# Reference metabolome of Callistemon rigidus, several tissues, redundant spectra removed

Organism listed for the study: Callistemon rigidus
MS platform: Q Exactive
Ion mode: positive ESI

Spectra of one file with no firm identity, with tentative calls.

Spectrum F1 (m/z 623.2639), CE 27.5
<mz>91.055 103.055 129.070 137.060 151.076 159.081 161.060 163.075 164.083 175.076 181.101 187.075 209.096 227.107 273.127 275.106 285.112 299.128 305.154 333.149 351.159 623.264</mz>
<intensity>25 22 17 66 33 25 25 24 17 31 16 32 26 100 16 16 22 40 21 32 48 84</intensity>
<ion>"C7H7+" "C8H7+" "C10H9+" "C8H9O2+" "C9H11O2+" "C11H11O+" "C10H9O2+" "C10H11O2+" "C10H12O2+•" "C11H11O2+" "C14H13+" "C12H11O2+" "C15H13O+" "C15H15O2+" "C20H17O+" "" "C17H17O4+" "C18H19O4+" "C21H21O2+" "C22H21O3+" "C22H23O4+" "C38H39O8+ precursor"</ion>
ID: Tentative composition C38H39O8+. Estimated probability 0.77.

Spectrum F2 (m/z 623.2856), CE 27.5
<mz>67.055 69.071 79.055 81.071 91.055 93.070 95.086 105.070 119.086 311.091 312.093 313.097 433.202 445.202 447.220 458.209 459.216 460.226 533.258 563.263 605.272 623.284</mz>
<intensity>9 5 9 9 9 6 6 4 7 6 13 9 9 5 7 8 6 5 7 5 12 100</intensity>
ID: Small ions: 119.086 C9H11+, 105.070 C8H9+, 95.086 C7H11+, 93.070 C7H9+, 91.055 C7H7+, 79.055 C6H7+.

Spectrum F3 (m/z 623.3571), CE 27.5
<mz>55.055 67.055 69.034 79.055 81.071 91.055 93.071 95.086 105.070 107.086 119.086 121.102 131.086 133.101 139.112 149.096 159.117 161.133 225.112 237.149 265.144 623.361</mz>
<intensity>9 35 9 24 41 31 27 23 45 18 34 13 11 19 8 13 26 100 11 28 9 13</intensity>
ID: Candidate ion formulas, none certain: C37H51O8+, score 0.59. If right, neutral C37H50O8, [M+H]+. Under C37H51O8+: main product ions: 265.144 C15H21O4+, 237.149 C14H21O3+, 225.112 C12H17O4+, 161.133 C12H17+, 159.117 C12H15+, 149.096 C10H13O+, 139.112 C9H15O+, 133.101 C10H13+, 131.086 C10H11+, 121.102 C9H13+, 119.086 C9H11+, 107.086 C8H11+, 105.070 C8H9+, 95.086 C7H11+, 93.071 C7H9+, 91.055 C7H7+, 81.071 C6H9+, 79.055 C6H7+, 69.034 C4H5O+, 67.055 C5H7+, 55.055 C4H7+.

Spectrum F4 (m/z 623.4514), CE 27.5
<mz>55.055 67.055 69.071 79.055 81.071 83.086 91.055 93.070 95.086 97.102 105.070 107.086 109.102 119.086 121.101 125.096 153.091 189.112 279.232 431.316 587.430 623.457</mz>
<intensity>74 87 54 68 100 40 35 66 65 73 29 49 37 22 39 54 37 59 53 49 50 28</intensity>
<ion>"C4H7+" "C5H7+" "C5H9+" "C6H7+" "C6H9+" "C6H11+" "C7H7+" "C7H9+" "C7H11+" "C7H13+" "C8H9+" "C8H11+" "C8H13+" "C9H11+" "C9H13+" "C8H13O+" "C9H13O2+" "C9H17O4+" "C18H31O2+" "C27H43O4+ (loss of C9H20O4)" "C36H59O6+ (loss of 2 H2O)" "C36H63O8+ precursor"</ion>
ID: Likely formula C36H62O8 ([M+H]+, ion C36H63O8+). Estimated probability 0.84.

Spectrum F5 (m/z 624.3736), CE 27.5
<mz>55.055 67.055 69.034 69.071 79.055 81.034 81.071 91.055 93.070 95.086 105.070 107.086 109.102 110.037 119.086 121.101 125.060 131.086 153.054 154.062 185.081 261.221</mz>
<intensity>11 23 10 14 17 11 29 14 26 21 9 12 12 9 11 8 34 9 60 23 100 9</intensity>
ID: Candidate ion formulas, none certain: C33H54NO10+, score 0.62. Under C33H54NO10+: assigned ions: 261.221 C18H29O+, 185.081 C9H13O4+, 153.054 C8H9O3+, 131.086 C10H11+, 125.060 C7H9O2+, 121.101 C9H13+, 119.086 C9H11+, 109.102 C8H13+, 107.086 C8H11+, 105.070 C8H9+, 95.086 C7H11+, 93.070 C7H9+, 91.055 C7H7+, 81.071 C6H9+, 81.034 C5H5O+, 79.055 C6H7+, 69.071 C5H9+, 69.034 C4H5O+, 67.055 C5H7+, 55.055 C4H7+.

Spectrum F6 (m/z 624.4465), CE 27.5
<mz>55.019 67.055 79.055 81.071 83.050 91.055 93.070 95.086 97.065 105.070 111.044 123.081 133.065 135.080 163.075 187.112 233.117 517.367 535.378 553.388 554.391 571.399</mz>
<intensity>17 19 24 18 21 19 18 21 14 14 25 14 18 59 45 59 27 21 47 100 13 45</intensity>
<ion>"C3H3O+" "C5H7+" "C6H7+" "C6H9+" "C5H7O+" "C7H7+" "C7H9+" "C7H11+" "C6H9O+" "C8H9+" "C6H7O2+" "C8H11O+" "C9H9O+" "C9H11O+" "C10H11O2+" "C13H15O+" "C14H17O3+" "" "C35H51O4+ (loss of H11NO4)" "C35H53O5+ (loss of H9NO3)" "" "C35H55O6+ (loss of 2 H2O + NH3)"</ion>
ID: Tentative composition C35H62NO8+. Estimated probability 0.60.

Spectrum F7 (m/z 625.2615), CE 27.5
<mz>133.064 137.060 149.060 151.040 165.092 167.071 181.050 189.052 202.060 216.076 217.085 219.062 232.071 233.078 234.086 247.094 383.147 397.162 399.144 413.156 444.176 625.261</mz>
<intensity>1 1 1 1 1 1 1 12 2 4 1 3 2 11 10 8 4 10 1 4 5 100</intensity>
<ion>"C9H9O+" "C8H9O2+" "C9H9O2+" "C8H7O3+" "C10H13O2+" "C9H11O3+" "C9H9O4+" "C9H10NaO3+" "C10H11NaO3+•" "C11H13NaO3+•" "" "C10H12NaO4+" "C11H13NaO4+•" "C11H14NaO4+" "C11H15NaO4+•" "C12H16NaO4+" "C20H24NaO6+" "C21H26NaO6+" "C22H23O7+" "" "C22H29NaO8+•" "C32H42NaO11+ precursor"</ion>
ID: Tentative composition C32H42NaO11+. Estimated probability 0.62.

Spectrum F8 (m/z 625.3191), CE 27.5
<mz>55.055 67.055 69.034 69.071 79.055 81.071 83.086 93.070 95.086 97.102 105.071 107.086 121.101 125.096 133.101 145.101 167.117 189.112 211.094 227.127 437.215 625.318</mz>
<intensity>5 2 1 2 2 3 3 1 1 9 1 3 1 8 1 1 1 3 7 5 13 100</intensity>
<ion>"C4H7+" "C5H7+" "C4H5O+" "C5H9+" "C6H7+" "C6H9+" "C6H11+" "C7H9+" "C7H11+" "C7H13+" "C8H9+" "C8H11+" "C9H13+" "C8H13O+" "C10H13+" "C11H13+" "" "C9H17O4+" "C9H16NaO4+" "" "C21H34NaO8+ (loss of C9H16O4)" "C30H50NaO12+ precursor"</ion>
ID: Tentative composition C30H50NaO12+.

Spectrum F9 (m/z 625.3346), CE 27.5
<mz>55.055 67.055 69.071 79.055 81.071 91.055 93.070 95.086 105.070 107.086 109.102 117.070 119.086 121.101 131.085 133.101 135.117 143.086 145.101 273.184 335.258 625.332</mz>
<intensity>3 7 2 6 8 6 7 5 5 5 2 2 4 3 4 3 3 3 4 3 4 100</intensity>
<ion>"C4H7+" "C5H7+" "C5H9+" "C6H7+" "C6H9+" "C7H7+" "C7H9+" "C7H11+" "C8H9+" "C8H11+" "C8H13+" "C9H9+" "C9H11+" "C9H13+" "C10H11+" "C10H13+" "C10H15+" "C11H11+" "C11H13+" "" "C21H35O3+" "C34H50NaO9+ precursor"</ion>
ID: Tentative composition C34H50NaO9+. Estimated probability 0.53.

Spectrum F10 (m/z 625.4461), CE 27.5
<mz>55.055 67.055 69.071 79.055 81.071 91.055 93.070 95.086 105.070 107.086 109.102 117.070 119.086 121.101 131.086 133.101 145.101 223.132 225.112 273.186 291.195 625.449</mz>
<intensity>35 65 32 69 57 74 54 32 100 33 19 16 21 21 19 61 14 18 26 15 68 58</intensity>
<ion>"C4H7+" "C5H7+" "C5H9+" "C6H7+" "C6H9+" "C7H7+" "C7H9+" "C7H11+" "C8H9+" "C8H11+" "C8H13+" "C9H9+" "C9H11+" "C9H13+" "C10H11+" "C10H13+" "C11H13+" "C13H19O3+" "C12H17O4+" "C18H25O2+" "C18H27O3+" "C39H61O6+ precursor"</ion>
ID: Tentative composition C39H61O6+. Estimated probability 0.56.

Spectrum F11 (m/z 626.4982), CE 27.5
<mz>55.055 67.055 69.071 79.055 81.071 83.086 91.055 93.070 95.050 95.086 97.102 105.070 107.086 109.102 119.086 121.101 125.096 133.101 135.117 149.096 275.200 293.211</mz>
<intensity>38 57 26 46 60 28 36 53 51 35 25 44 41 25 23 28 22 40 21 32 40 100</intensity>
<ion>"C4H7+" "C5H7+" "C5H9+" "C6H7+" "C6H9+" "C6H11+" "C7H7+" "C7H9+" "C6H7O+" "C7H11+" "C7H13+" "C8H9+" "C8H11+" "C8H13+" "C9H11+" "C9H13+" "C8H13O+" "C10H13+" "C10H15+" "C10H13O+" "C18H27O2+" "C18H29O3+"</ion>
ID: Likely formula C36H64O7 ([M+NH4]+, ion C36H68NO7+). Estimated probability 0.76.

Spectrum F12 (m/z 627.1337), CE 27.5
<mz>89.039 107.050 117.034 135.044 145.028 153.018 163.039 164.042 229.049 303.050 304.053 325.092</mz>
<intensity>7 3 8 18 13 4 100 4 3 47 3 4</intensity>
<ion>"C7H5+" "" "C8H5O+" "C8H7O2+" "C9H5O2+" "" "C9H7O3+" "" "" "C15H11O7+" "" "C15H17O8+"</ion>
ID: [M+H]+ of C30H26O15; a weak lead is O=C(C=Cc1ccc(O)c(O)c1)OCC1OC(Oc2ccc(-c3oc4cc(O)cc(O)c4c(=O)c3O)cc2O)C(O)C(O)C1O or something close to it. Class: Flavonoids. Estimated probability 0.52.

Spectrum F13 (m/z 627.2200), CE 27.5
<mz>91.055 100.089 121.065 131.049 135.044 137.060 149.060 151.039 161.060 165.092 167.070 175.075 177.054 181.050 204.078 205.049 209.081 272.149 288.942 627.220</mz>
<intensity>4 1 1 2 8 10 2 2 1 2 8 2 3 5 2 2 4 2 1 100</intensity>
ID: Small ions: 165.092 C10H13O2+, 121.065 C8H9O+, 91.055 C7H7+.

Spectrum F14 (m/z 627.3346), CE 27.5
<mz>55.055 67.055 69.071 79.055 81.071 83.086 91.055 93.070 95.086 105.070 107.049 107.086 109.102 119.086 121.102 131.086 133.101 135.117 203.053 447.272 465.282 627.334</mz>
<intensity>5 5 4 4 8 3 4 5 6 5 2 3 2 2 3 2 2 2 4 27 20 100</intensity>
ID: Neutral losses: C6H10O5 to 465.282, C6H12O6 to 447.272. Small ions: 135.117 C10H15+, 133.101 C10H13+, 131.086 C10H11+, 121.102 C9H13+, 119.086 C9H11+, 109.102 C8H13+, 107.086 C8H11+, 107.049 C7H7O+, 105.070 C8H9+, 95.086 C7H11+, 93.070 C7H9+, 91.055 C7H7+, 83.086 C6H11+, 79.055 C6H7+.

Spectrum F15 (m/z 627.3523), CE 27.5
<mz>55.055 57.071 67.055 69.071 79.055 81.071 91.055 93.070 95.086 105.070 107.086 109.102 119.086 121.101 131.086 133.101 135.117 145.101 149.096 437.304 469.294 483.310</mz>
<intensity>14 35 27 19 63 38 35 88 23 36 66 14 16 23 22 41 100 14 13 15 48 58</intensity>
<ion>"C4H7+" "C4H9+" "C5H7+" "C5H9+" "C6H7+" "C6H9+" "C7H7+" "C7H9+" "C7H11+" "C8H9+" "C8H11+" "C8H13+" "C9H11+" "C9H13+" "C10H11+" "C10H13+" "C10H15+" "C11H13+" "C10H13O+" "" "C29H41O5+ (loss of C7H10O4)" "C30H43O5+ (loss of C6H8O4)"</ion>
ID: Likely formula C36H50O9 ([M+H]+, ion C36H51O9+). Estimated probability 0.70.
Chance of each structure for C36H50O9 [M+H]+: Not named, CC1=CCC2CC(CC3(CC(O)C(C)C(C(C)=CC(C)C)O3)O2)OC(=O)C2C=C(C)C(O)C3OC(=O)C(=CC=CC(C)C1)C23O: 0.10; not listed: 0.90

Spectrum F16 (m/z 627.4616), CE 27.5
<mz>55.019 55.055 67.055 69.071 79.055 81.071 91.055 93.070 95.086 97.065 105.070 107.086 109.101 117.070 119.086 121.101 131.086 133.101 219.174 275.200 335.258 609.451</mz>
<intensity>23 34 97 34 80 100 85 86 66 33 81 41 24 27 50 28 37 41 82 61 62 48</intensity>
<ion>"C3H3O+" "C4H7+" "C5H7+" "C5H9+" "C6H7+" "C6H9+" "C7H7+" "C7H9+" "C7H11+" "C6H9O+" "C8H9+" "C8H11+" "C8H13+" "C9H9+" "C9H11+" "C9H13+" "C10H11+" "C10H13+" "C15H23O+" "C18H27O2+" "C21H35O3+" "C39H61O5+ (loss of H2O)"</ion>
ID: Tentative composition C39H63O6+.

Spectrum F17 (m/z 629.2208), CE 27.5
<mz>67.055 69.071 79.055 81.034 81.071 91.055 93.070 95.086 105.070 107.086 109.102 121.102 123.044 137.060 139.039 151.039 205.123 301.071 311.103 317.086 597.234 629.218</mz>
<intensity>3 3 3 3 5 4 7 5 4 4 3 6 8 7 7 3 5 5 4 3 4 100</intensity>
<ion>"C5H7+" "C5H9+" "C6H7+" "C5H5O+" "C6H9+" "C7H7+" "C7H9+" "C7H11+" "C8H9+" "C8H11+" "C8H13+" "C9H13+" "C7H7O2+" "C8H9O2+" "C7H7O3+" "C8H7O3+" "C13H17O2+" "C16H13O6+" "" "C13H17O9+" "" "C30H38NaO13+ precursor"</ion>
ID: Tentative composition C30H38NaO13+. Estimated probability 0.58.

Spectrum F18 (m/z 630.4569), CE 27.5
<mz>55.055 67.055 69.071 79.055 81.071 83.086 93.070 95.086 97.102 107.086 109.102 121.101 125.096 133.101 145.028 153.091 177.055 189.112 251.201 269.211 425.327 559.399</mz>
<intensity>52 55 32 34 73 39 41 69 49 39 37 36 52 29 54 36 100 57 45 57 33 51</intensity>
<ion>"C4H7+" "C5H7+" "C5H9+" "C6H7+" "C6H9+" "C6H11+" "C7H9+" "C7H11+" "C7H13+" "C8H11+" "C8H13+" "C9H13+" "C8H13O+" "C10H13+" "C9H5O2+" "C9H13O2+" "C10H9O3+" "C9H17O4+" "C16H27O2+" "C16H29O3+" "C25H45O5+" "C34H55O6+ (loss of H9NO3)"</ion>
ID: Tentative composition C34H64NO9+. Estimated probability 0.58.

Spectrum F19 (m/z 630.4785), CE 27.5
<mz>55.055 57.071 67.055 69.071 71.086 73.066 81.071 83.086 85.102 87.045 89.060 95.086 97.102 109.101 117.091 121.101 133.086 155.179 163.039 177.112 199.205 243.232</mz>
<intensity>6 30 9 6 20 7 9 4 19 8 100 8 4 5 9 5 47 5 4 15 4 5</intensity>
<ion>"C4H7+" "C4H9+" "C5H7+" "C5H9+" "C5H11+" "C4H9O+" "C6H9+" "C6H11+" "C6H13+" "C4H7O2+" "C4H9O2+" "C7H11+" "C7H13+" "C8H13+" "C6H13O2+" "C9H13+" "C6H13O3+" "C11H23+" "C9H7O3+" "C8H17O4+" "C13H27O+" "C15H31O2+"</ion>
ID: [M+NH4]+ of C31H64O11; a weak lead is CCCCCCCCCCCOCCOCCOCCOCCOCCOCCOCCOCCOCCOCCO or something close to it. Class: Organooxygen compounds. Estimated probability 0.58.
Chance of each structure for C31H64O11 [M+NH4]+: CCCCCCCCCCCOCCOCCOCCOCCOCCOCCOCCOCCOCCOCCO: 0.58; not listed: 0.42

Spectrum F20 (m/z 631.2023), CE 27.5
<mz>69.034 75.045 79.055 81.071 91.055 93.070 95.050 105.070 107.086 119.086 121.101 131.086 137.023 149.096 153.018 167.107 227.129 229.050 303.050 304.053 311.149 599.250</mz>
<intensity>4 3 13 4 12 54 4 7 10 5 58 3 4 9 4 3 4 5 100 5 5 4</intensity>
<ion>"" "" "C6H7+" "" "C7H7+" "C7H9+" "" "C8H9+" "C8H11+" "C9H11+" "C9H13+" "" "" "C10H13O+" "C7H5O4+" "" "" "C13H9O4+" "C15H11O7+" "" "C16H23O6+" ""</ion>
ID: [M+H]+ of C31H34O14; a weak lead is Cypellogin A, CC(C)(O)C1CC=C(C(=O)OCC2OC(Oc3c(-c4ccc(O)c(O)c4)oc4cc(O)cc(O)c4c3=O)C(O)C(O)C2O)CC1 or something close to it. Class: Flavonoids. Estimated probability 0.52.
Chance of each structure for C31H34O14 [M+H]+: Cypellogin A, CC(C)(O)C1CC=C(C(=O)OCC2OC(Oc3c(-c4ccc(O)c(O)c4)oc4cc(O)cc(O)c4c3=O)C(O)C(O)C2O)CC1: 0.14; C=CC(C)(O)CCC=C(C)C(=O)OCC1OC(Oc2c(-c3ccc(O)c(O)c3)oc3cc(O)cc(O)c3c2=O)C(O)C(O)C1O (in silico): 0.05; not listed: 0.81

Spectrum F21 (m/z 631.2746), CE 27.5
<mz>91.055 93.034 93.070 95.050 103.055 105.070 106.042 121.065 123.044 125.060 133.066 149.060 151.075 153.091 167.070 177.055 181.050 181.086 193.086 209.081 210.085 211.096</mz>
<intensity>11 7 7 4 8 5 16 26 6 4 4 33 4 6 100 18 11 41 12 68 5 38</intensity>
<ion>"C7H7+" "C6H5O+" "C7H9+" "C6H7O+" "C8H7+" "C8H9+" "C7H6O+•" "C8H9O+" "C7H7O2+" "C7H9O2+" "" "C9H9O2+" "C9H11O2+" "C9H13O2+" "C9H11O3+" "C10H9O3+" "C9H9O4+" "C10H13O3+" "C11H13O3+" "C11H13O4+" "" "C11H15O4+"</ion>
ID: Tentative composition C33H43O12+. Estimated probability 0.58.

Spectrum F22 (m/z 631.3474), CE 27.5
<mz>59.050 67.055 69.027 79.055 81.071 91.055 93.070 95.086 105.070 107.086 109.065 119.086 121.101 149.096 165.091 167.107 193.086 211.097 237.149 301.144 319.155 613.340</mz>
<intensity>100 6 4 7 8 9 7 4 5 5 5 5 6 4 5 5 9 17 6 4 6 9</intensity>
<ion>"C3H7O+" "C5H7+" "" "C6H7+" "C6H9+" "C7H7+" "C7H9+" "" "C8H9+" "C8H11+" "C7H9O+" "C9H11+" "C9H13+" "" "C10H13O2+" "C10H15O2+" "C11H13O3+" "C11H15O4+" "C14H21O3+" "" "C18H23O5+" "C35H49O9+ (loss of H2O)"</ion>
ID: Tentative composition C35H51O10+. Estimated probability 0.65.
